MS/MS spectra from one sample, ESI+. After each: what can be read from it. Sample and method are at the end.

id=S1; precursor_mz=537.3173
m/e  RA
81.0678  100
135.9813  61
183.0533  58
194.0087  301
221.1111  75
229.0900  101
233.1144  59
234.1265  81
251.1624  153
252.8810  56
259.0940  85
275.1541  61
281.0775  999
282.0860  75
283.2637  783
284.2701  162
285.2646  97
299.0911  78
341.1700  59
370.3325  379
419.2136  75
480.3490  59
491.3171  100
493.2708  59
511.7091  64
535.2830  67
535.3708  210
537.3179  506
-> Ion formula probably C31H46NaO6+. RT 9.5 min.

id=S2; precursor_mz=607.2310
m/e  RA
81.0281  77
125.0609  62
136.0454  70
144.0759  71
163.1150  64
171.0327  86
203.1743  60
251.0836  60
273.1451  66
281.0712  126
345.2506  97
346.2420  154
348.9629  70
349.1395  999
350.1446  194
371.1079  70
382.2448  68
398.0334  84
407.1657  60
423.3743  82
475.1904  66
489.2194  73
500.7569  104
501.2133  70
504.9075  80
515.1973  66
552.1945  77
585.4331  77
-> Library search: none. No confident formula. By mass alone: 144.0759 C5H10N3O2+. RT 9.7 min.

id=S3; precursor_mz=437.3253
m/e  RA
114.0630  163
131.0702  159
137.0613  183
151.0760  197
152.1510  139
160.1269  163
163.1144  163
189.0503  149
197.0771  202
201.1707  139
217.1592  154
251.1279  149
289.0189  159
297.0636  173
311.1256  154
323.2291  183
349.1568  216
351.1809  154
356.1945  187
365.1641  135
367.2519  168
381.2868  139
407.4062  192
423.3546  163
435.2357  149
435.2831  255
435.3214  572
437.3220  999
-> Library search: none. No confident formula. By mass alone: 131.0702 C6H11O3+. RT 10.2 min.

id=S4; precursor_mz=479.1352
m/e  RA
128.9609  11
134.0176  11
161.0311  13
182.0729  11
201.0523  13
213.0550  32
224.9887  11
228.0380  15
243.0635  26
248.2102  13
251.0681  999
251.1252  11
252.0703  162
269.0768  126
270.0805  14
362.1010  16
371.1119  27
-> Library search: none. Ranked ion formulas (unconfirmed): C22H22F3N4O3S+ (score 0.43, explains 97%). RT 15.0 min.

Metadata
Source: Citrus sinensis
Instrument: maXis 4G
Preparation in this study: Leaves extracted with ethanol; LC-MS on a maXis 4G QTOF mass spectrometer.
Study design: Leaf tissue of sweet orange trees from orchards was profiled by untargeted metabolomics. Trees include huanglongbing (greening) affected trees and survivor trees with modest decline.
Sample metadata: material: leaf; extract: ethanol; method: maXis 4G LC-MS
Data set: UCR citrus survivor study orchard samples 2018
